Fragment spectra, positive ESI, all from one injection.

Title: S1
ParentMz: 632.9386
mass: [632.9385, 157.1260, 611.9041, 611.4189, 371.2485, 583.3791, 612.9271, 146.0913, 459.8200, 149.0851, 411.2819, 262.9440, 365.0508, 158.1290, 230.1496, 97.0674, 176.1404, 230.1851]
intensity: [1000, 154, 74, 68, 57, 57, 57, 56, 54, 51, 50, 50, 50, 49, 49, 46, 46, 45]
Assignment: Unknown. Elutes at 9.4 min.

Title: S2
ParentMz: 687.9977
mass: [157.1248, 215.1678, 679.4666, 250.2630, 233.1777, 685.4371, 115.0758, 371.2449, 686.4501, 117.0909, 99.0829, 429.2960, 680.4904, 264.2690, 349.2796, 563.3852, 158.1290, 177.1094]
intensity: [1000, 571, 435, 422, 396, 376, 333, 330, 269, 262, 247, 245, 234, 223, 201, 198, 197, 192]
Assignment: Low-mass fragments fit 115.0758 C6H11O2+. Elutes at 9.7 min.

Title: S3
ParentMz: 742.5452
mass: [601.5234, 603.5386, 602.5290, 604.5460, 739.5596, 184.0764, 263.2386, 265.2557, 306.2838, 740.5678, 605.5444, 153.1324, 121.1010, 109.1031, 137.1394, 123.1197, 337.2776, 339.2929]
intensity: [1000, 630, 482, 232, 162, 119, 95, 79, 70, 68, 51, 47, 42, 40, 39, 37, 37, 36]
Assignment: Candidate ion formulas, none certain: C41H76NO10+, score 0.56. The first would be C41H75NO10 as [M+H]+. Under C41H76NO10+: fragments: 603.5386 C39H71O4+, 601.5234 C39H69O4+, 184.0764 C12H10NO+. Elutes at 9.8 min.

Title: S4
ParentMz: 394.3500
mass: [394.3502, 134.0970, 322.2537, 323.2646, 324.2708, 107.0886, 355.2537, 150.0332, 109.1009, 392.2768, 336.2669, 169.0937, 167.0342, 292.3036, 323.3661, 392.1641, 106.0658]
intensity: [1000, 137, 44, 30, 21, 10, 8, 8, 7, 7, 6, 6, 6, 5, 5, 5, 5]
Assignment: Low-mass fragments fit 134.0970 C9H12N+, 109.1009 C8H13+. Elutes at 9.9 min.

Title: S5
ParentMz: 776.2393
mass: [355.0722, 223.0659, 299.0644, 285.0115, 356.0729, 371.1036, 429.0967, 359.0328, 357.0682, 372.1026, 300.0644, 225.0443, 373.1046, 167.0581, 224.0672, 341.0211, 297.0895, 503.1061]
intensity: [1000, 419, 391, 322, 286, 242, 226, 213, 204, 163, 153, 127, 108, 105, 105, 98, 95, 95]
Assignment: Reads as siloxane background ion. (p = 0.95). Elutes at 10.0 min.

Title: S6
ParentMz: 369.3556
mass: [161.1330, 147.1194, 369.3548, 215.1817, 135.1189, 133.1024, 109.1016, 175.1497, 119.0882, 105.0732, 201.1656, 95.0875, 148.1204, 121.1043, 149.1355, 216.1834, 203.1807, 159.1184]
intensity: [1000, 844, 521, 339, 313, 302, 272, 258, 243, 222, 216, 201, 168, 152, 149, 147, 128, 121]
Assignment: Low-mass fragments fit 161.1330 C12H17+, 133.1024 C10H13+, 109.1016 C8H13+. Elutes at 10.4 min.

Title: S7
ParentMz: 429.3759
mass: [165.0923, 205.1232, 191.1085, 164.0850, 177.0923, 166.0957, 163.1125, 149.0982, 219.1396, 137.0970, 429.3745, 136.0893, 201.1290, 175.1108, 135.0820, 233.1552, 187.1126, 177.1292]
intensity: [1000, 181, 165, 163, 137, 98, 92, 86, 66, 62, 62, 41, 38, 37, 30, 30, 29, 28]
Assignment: Low-mass fragments fit 165.0923 C10H13O2+, 163.1125 C11H15O+, 137.0970 C9H13O+. Elutes at 10.5 min.

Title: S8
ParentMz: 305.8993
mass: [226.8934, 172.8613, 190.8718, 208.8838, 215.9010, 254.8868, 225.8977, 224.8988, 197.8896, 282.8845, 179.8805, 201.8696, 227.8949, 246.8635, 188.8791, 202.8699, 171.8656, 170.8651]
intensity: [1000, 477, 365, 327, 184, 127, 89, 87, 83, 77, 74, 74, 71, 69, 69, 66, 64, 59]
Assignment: Reads as inorganic or metal-containing ion. (p = 0.80). Elutes at 12.3 min.

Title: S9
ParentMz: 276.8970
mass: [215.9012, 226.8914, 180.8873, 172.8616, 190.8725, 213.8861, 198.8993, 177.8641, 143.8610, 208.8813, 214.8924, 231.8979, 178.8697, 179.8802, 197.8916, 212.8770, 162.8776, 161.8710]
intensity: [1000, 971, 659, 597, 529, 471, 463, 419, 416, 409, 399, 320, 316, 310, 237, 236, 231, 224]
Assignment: Reads as inorganic or metal-containing ion. (p = 0.80). Elutes at 12.4 min.

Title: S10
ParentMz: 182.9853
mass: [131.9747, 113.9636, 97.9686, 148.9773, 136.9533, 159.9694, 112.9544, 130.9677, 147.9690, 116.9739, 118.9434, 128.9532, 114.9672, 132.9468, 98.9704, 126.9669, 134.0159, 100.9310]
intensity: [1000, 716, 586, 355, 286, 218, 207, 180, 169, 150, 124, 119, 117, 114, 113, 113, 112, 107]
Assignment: Reads as inorganic or metal-containing ion. (p = 0.80). Elutes at 12.5 min.

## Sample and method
Sample origin: Homo sapiens
MS platform: maXis
Material: breast milk
Extract: methanol-water (4:1)
Method: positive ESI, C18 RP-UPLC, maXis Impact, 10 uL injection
Clinical group: healthy
Accession: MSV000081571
